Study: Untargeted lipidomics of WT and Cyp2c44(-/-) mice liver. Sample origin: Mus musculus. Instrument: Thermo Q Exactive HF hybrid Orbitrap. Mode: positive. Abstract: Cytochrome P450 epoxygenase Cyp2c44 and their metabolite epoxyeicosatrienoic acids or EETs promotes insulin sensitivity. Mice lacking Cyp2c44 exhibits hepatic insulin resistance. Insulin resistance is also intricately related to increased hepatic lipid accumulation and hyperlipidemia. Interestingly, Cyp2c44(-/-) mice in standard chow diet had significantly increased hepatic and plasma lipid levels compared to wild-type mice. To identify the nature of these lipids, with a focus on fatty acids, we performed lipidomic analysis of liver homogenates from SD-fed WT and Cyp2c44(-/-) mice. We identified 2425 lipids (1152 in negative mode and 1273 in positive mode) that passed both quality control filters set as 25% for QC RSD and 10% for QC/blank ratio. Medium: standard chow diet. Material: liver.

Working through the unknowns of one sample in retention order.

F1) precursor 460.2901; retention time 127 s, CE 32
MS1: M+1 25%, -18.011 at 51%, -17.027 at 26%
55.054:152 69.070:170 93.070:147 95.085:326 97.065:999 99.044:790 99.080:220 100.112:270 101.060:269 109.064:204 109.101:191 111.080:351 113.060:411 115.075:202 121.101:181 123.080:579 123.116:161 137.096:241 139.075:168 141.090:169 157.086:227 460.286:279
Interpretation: Best ion formula, uncertain: C23H42NO8+.
Fragment ions: 460.286 C23H42NO8+ precursor | 157.086 C8H13O3+ | 141.090 C8H13O2+ | 139.075 C8H11O2+ | 137.096 C9H13O+ | 115.075 C6H11O2+ | 113.060 C6H9O2+ | 111.080 C7H11O+ | 109.101 C8H13+ | 109.064 C7H9O+ | 101.060 C5H9O2+ | 99.080 C6H11O+ | 99.044 C5H7O2+ | 97.065 C6H9O+ | 95.085 C7H11+ | 93.070 C7H9+ | 69.070 C5H9+ | 55.054 C4H7+

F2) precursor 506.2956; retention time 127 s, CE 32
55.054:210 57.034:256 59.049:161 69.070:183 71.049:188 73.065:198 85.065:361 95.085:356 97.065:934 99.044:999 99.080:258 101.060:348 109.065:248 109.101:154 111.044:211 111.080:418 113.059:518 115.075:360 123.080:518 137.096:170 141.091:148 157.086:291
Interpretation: Best ion formula, uncertain: C24H44NO10+. Another ion of the same compound would help confirm this. The spectrum may be mixed.
Fragment ions: 157.086 C8H13O3+ | 141.091 C8H13O2+ | 137.096 C9H13O+ | 115.075 C6H11O2+ | 113.059 C6H9O2+ | 111.080 C7H11O+ | 111.044 C6H7O2+ | 109.101 C8H13+ | 109.065 C7H9O+ | 101.060 C5H9O2+ | 99.080 C6H11O+ | 99.044 C5H7O2+ | 97.065 C6H9O+ | 95.085 C7H11+ | 85.065 C5H9O+ | 73.065 C4H9O+ | 71.049 C4H7O+ | 69.070 C5H9+ | 59.049 C3H7O+ | 57.034 C3H5O+ | 55.054 C4H7+

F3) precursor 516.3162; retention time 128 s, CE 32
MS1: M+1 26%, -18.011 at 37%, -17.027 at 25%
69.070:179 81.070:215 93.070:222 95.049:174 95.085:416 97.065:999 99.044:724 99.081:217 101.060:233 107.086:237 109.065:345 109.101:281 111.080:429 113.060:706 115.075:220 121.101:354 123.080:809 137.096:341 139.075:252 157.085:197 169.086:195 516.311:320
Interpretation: Best ion formula, uncertain: C26H46NO9+.
Ranked candidates for C26H42O9 [M+NH4]+: Pseudomonic acid D, CC(=CC(=O)OCCCCC=CCCC(=O)O)CC1OCC(CC2OC2C(C)C(C)O)C(O)C1O: 0.38 | none of these: 0.62
Fragment ions: 516.311 C26H46NO9+ precursor | 169.086 C9H13O3+ | 157.085 C8H13O3+ | 139.075 C8H11O2+ | 137.096 C9H13O+ | 115.075 C6H11O2+ | 113.060 C6H9O2+ | 111.080 C7H11O+ | 109.101 C8H13+ | 109.065 C7H9O+ | 107.086 C8H11+ | 101.060 C5H9O2+ | 99.081 C6H11O+ | 99.044 C5H7O2+ | 97.065 C6H9O+ | 95.085 C7H11+ | 95.049 C6H7O+ | 93.070 C7H9+ | 81.070 C6H9+ | 69.070 C5H9+

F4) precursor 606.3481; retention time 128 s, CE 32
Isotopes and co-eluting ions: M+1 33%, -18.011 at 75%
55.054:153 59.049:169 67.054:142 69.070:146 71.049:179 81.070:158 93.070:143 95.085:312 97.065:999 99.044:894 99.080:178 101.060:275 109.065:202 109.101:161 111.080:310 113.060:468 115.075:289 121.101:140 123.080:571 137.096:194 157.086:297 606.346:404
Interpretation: Best ion formula, uncertain: C29H52NO12+.
Fragment ions: 606.346 C29H52NO12+ precursor | 157.086 C8H13O3+ | 137.096 C9H13O+ | 115.075 C6H11O2+ | 113.060 C6H9O2+ | 111.080 C7H11O+ | 109.101 C8H13+ | 109.065 C7H9O+ | 101.060 C5H9O2+ | 99.080 C6H11O+ | 99.044 C5H7O2+ | 97.065 C6H9O+ | 95.085 C7H11+ | 93.070 C7H9+ | 81.070 C6H9+ | 71.049 C4H7O+ | 69.070 C5H9+ | 67.054 C5H7+ | 59.049 C3H7O+ | 55.054 C4H7+

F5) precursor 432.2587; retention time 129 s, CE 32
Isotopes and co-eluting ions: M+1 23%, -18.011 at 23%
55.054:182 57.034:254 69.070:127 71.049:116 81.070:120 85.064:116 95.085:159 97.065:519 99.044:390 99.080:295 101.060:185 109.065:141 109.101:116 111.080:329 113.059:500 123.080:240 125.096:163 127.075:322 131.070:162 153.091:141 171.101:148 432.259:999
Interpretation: Ion C21H38NO8+, likely [M+NH4]+ of C21H34O8; structure open.
Fragment ions: 432.259 C21H38NO8+ precursor | 171.101 C9H15O3+ | 153.091 C9H13O2+ | 131.070 C6H11O3+ | 127.075 C7H11O2+ | 125.096 C8H13O+ | 113.059 C6H9O2+ | 111.080 C7H11O+ | 109.101 C8H13+ | 109.065 C7H9O+ | 101.060 C5H9O2+ | 99.080 C6H11O+ | 99.044 C5H7O2+ | 97.065 C6H9O+ | 95.085 C7H11+ | 85.064 C5H9O+ | 81.070 C6H9+ | 71.049 C4H7O+ | 69.070 C5H9+ | 57.034 C3H5O+ | 55.054 C4H7+

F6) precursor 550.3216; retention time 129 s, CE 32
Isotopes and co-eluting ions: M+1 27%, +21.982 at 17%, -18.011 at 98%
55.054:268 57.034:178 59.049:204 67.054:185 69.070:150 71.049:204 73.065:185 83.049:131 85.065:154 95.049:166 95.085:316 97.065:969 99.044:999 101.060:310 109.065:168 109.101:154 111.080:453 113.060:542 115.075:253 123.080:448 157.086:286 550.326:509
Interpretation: Low-mass fragments fit 109.101 C8H13+, 95.085 C7H11+, 69.070 C5H9+, 67.054 C5H7+, 59.049 C3H7O+, 57.034 C3H5O+, 55.054 C4H7+. Formula candidates: C26H48NO11+ (100% of fragment height). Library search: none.

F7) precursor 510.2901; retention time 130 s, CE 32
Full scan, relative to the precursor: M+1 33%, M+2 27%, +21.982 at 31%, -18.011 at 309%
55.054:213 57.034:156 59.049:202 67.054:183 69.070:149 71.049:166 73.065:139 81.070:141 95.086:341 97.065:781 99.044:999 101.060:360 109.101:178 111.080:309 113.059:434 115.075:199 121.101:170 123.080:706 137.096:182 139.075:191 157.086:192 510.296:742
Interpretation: Low-mass fragments fit 157.086 C8H13O3+, 109.101 C8H13+, 95.086 C7H11+, 81.070 C6H9+, 69.070 C5H9+, 67.054 C5H7+, 59.049 C3H7O+, 57.034 C3H5O+, 55.054 C4H7+. Formula candidates: C23H44NO11+ (100% of fragment height); C27H44NO6S+ (100% of fragment height). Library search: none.

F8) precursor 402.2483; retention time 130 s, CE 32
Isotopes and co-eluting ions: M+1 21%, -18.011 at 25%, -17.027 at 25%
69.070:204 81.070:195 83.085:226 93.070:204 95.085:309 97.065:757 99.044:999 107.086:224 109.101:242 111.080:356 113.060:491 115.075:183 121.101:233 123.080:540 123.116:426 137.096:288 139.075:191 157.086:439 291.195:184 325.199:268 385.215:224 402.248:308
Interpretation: Best ion formula, uncertain: C20H36NO7+.
Fragment ions: 402.248 C20H36NO7+ precursor | 325.199 C18H29O5+ loss of C2H7NO2 | 291.195 C18H27O3+ | 157.086 C8H13O3+ | 139.075 C8H11O2+ | 137.096 C9H13O+ | 115.075 C6H11O2+ | 113.060 C6H9O2+ | 111.080 C7H11O+ | 109.101 C8H13+ | 107.086 C8H11+ | 99.044 C5H7O2+ | 97.065 C6H9O+ | 95.085 C7H11+ | 93.070 C7H9+ | 83.085 C6H11+ | 81.070 C6H9+ | 69.070 C5H9+

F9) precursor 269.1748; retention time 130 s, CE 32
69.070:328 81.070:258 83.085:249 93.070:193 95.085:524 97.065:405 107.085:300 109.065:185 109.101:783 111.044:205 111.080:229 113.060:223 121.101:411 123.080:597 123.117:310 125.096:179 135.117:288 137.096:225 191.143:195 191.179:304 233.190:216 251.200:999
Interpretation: Ion formula C15H25O4+; adduct and structure open. The spectrum may be mixed.
Fragment ions: 191.179 C14H23+ loss of CH2O4 | 191.143 C13H19O+ loss of C2H6O3 | 137.096 C9H13O+ | 135.117 C10H15+ | 125.096 C8H13O+ | 113.060 C6H9O2+ | 111.080 C7H11O+ | 111.044 C6H7O2+ | 109.101 C8H13+ | 109.065 C7H9O+ | 107.085 C8H11+ | 97.065 C6H9O+ | 95.085 C7H11+ | 93.070 C7H9+ | 83.085 C6H11+ | 81.070 C6H9+ | 69.070 C5H9+

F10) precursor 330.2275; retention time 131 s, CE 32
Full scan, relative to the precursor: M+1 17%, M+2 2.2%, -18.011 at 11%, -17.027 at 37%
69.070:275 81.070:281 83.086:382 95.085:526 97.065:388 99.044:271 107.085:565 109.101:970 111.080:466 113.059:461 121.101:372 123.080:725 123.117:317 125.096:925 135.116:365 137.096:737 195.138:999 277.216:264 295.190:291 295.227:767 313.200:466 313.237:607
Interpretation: Ion C17H32NO5+, likely [M+NH4]+ of C17H28O5; structure open.
Fragment ions: 313.200 C17H29O5+ loss of NH3 | 295.190 C17H27O4+ loss of H2O + NH3 | 195.138 C12H19O2+ | 137.096 C9H13O+ | 135.116 C10H15+ | 125.096 C8H13O+ | 113.059 C6H9O2+ | 111.080 C7H11O+ | 109.101 C8H13+ | 107.085 C8H11+ | 99.044 C5H7O2+ | 97.065 C6H9O+ | 95.085 C7H11+ | 83.086 C6H11+ | 81.070 C6H9+ | 69.070 C5H9+

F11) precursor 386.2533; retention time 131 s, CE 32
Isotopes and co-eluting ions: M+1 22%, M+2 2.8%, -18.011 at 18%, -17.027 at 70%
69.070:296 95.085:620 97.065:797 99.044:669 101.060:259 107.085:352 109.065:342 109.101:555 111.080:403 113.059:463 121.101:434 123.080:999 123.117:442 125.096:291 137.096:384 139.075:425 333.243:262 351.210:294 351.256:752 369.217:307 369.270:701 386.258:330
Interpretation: Best ion formula, uncertain: C20H36NO6+. Another ion of the same compound would help confirm this.
Fragment ions: 139.075 C8H11O2+ | 137.096 C9H13O+ | 125.096 C8H13O+ | 113.059 C6H9O2+ | 111.080 C7H11O+ | 109.101 C8H13+ | 109.065 C7H9O+ | 107.085 C8H11+ | 101.060 C5H9O2+ | 99.044 C5H7O2+ | 97.065 C6H9O+ | 95.085 C7H11+ | 69.070 C5H9+

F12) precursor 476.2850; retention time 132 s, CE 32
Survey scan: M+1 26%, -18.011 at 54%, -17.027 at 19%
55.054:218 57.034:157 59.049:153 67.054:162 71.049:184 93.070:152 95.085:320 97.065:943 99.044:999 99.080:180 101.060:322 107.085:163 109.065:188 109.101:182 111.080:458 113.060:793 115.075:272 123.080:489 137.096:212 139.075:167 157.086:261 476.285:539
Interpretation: Best ion formula, uncertain: C23H42NO9+.
Fragment ions: 476.285 C23H42NO9+ precursor | 157.086 C8H13O3+ | 139.075 C8H11O2+ | 137.096 C9H13O+ | 115.075 C6H11O2+ | 113.060 C6H9O2+ | 111.080 C7H11O+ | 109.101 C8H13+ | 109.065 C7H9O+ | 107.085 C8H11+ | 101.060 C5H9O2+ | 99.080 C6H11O+ | 99.044 C5H7O2+ | 97.065 C6H9O+ | 95.085 C7H11+ | 93.070 C7H9+ | 71.049 C4H7O+ | 67.054 C5H7+ | 59.049 C3H7O+ | 57.034 C3H5O+ | 55.054 C4H7+

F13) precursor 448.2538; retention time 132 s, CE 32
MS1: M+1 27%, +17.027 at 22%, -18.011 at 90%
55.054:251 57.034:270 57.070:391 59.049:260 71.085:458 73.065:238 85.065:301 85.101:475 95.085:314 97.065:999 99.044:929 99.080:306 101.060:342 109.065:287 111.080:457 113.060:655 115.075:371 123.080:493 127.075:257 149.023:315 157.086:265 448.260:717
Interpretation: Formula candidates: C21H38NO9+ (100% of fragment height); C25H38NO4S+ (100% of fragment height). If C21H38NO9+: peaks explained: 157.086 C8H13O3+, 149.023 C8H5O3+, 127.075 C7H11O2+, 115.075 C6H11O2+, 113.060 C6H9O2+, 111.080 C7H11O+, 109.065 C7H9O+, 101.060 C5H9O2+, 99.080 C6H11O+, 99.044 C5H7O2+, 97.065 C6H9O+, 95.085 C7H11+, 85.101 C6H13+, 85.065 C5H9O+, 73.065 C4H9O+, 71.085 C5H11+, 59.049 C3H7O+, 57.070 C4H9+, 57.034 C3H5O+, 55.054 C4H7+. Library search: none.

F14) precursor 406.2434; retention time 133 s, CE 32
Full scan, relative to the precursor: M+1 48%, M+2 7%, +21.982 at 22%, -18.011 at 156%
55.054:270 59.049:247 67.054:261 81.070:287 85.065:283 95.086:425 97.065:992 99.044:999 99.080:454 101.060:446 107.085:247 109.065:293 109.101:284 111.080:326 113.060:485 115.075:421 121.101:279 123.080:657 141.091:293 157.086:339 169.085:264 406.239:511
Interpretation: Formula candidates: C19H36NO8+ (100% of fragment height). If C19H36NO8+: fragments: 169.085 C9H13O3+, 157.086 C8H13O3+, 141.091 C8H13O2+, 115.075 C6H11O2+, 113.060 C6H9O2+, 111.080 C7H11O+, 109.101 C8H13+, 109.065 C7H9O+, 107.085 C8H11+, 101.060 C5H9O2+, 99.080 C6H11O+, 99.044 C5H7O2+, 97.065 C6H9O+, 95.086 C7H11+, 85.065 C5H9O+, 81.070 C6H9+, 67.054 C5H7+, 59.049 C3H7O+, 55.054 C4H7+. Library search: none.

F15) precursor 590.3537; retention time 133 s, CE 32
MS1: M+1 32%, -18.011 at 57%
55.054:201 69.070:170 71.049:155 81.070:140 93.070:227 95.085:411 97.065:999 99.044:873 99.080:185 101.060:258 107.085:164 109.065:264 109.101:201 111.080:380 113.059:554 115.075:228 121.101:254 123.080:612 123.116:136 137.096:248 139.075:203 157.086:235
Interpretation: Best ion formula, uncertain: C29H52NO11+.
Fragment ions: 157.086 C8H13O3+ | 139.075 C8H11O2+ | 137.096 C9H13O+ | 115.075 C6H11O2+ | 113.059 C6H9O2+ | 111.080 C7H11O+ | 109.101 C8H13+ | 109.065 C7H9O+ | 107.085 C8H11+ | 101.060 C5H9O2+ | 99.080 C6H11O+ | 99.044 C5H7O2+ | 97.065 C6H9O+ | 95.085 C7H11+ | 93.070 C7H9+ | 81.070 C6H9+ | 71.049 C4H7O+ | 69.070 C5H9+ | 55.054 C4H7+

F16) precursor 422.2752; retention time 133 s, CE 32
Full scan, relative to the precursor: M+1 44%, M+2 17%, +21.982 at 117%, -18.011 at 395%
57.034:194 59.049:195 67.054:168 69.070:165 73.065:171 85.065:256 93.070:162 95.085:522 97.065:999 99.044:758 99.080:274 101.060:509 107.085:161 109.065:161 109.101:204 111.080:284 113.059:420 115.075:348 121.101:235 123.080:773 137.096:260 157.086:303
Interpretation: Ion C20H40NO8+, likely [M+NH4]+ of C20H36O8; structure open.
Fragment ions: 157.086 C8H13O3+ | 137.096 C9H13O+ | 115.075 C6H11O2+ | 113.059 C6H9O2+ | 111.080 C7H11O+ | 109.101 C8H13+ | 109.065 C7H9O+ | 107.085 C8H11+ | 101.060 C5H9O2+ | 99.080 C6H11O+ | 99.044 C5H7O2+ | 97.065 C6H9O+ | 95.085 C7H11+ | 93.070 C7H9+ | 85.065 C5H9O+ | 73.065 C4H9O+ | 69.070 C5H9+ | 67.054 C5H7+ | 59.049 C3H7O+ | 57.034 C3H5O+

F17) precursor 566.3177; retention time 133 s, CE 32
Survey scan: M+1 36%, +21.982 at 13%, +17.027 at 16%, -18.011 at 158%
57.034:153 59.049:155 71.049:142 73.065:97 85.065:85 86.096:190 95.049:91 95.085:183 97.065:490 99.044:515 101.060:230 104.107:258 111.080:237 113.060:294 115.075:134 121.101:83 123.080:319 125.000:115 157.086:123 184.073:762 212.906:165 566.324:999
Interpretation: Best ion formula, uncertain: C28H50NNaO7P+. This spectrum alone may not be enough to confirm it.
Fragment ions: 566.324 C28H50NNaO7P+ precursor | 157.086 C8H13O3+ | 115.075 C6H11O2+ | 113.060 C6H9O2+ | 111.080 C7H11O+ | 104.107 C5H14NO+ | 101.060 C5H9O2+ | 99.044 C5H7O2+ | 97.065 C6H9O+ | 95.085 C7H11+ | 95.049 C6H7O+ | 86.096 C5H12N+ | 85.065 C5H9O+ | 73.065 C4H9O+ | 71.049 C4H7O+ | 59.049 C3H7O+ | 57.034 C3H5O+

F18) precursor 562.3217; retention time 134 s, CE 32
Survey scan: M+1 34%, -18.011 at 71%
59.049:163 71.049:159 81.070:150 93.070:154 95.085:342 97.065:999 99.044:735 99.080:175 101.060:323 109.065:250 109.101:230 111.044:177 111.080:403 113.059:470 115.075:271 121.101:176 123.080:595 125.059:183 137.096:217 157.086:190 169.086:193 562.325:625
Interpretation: Low-mass fragments fit 157.086 C8H13O3+, 109.101 C8H13+, 95.085 C7H11+, 93.070 C7H9+, 81.070 C6H9+, 59.049 C3H7O+. Formula candidates: C27H48NO11+ (100% of fragment height). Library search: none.

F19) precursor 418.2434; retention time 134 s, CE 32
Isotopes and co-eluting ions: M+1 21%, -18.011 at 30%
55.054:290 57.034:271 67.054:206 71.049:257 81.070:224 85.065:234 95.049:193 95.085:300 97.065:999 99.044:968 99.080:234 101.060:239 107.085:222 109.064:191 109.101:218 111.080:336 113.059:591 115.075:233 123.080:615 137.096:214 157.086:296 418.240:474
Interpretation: Best ion formula, uncertain: C20H36NO8+.
Fragment ions: 418.240 C20H36NO8+ precursor | 157.086 C8H13O3+ | 137.096 C9H13O+ | 115.075 C6H11O2+ | 113.059 C6H9O2+ | 111.080 C7H11O+ | 109.101 C8H13+ | 109.064 C7H9O+ | 107.085 C8H11+ | 101.060 C5H9O2+ | 99.080 C6H11O+ | 99.044 C5H7O2+ | 97.065 C6H9O+ | 95.085 C7H11+ | 95.049 C6H7O+ | 85.065 C5H9O+ | 81.070 C6H9+ | 71.049 C4H7O+ | 67.054 C5H7+ | 57.034 C3H5O+ | 55.054 C4H7+

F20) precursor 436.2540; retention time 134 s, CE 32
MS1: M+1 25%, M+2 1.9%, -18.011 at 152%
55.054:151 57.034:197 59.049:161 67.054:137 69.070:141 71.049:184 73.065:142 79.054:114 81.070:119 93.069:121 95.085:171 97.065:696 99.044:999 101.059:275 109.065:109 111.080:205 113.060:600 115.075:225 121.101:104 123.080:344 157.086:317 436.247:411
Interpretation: Ion C20H38NO9+, likely [M+NH4]+ of C20H34O9; structure open.
Fragment ions: 157.086 C8H13O3+ | 115.075 C6H11O2+ | 113.060 C6H9O2+ | 111.080 C7H11O+ | 109.065 C7H9O+ | 101.059 C5H9O2+ | 99.044 C5H7O2+ | 97.065 C6H9O+ | 95.085 C7H11+ | 93.069 C7H9+ | 81.070 C6H9+ | 79.054 C6H7+ | 73.065 C4H9O+ | 71.049 C4H7O+ | 69.070 C5H9+ | 67.054 C5H7+ | 59.049 C3H7O+ | 57.034 C3H5O+ | 55.054 C4H7+

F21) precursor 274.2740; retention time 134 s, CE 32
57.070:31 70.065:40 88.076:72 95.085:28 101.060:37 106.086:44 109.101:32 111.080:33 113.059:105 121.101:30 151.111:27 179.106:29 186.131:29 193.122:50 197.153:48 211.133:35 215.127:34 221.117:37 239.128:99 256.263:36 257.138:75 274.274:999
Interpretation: Best ion formula, uncertain: C16H36NO2+. The spectrum may be mixed.

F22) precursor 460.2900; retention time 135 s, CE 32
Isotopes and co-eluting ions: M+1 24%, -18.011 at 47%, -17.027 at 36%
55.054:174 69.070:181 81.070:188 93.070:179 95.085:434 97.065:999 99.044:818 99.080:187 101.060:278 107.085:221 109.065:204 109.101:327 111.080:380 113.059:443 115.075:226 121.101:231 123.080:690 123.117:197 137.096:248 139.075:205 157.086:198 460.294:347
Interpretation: Ion C23H42NO8+, likely [M+NH4]+ of C23H38O8; structure open.
Fragment ions: 460.294 C23H42NO8+ precursor | 157.086 C8H13O3+ | 139.075 C8H11O2+ | 137.096 C9H13O+ | 115.075 C6H11O2+ | 113.059 C6H9O2+ | 111.080 C7H11O+ | 109.101 C8H13+ | 109.065 C7H9O+ | 107.085 C8H11+ | 101.060 C5H9O2+ | 99.080 C6H11O+ | 99.044 C5H7O2+ | 97.065 C6H9O+ | 95.085 C7H11+ | 93.070 C7H9+ | 81.070 C6H9+ | 69.070 C5H9+ | 55.054 C4H7+
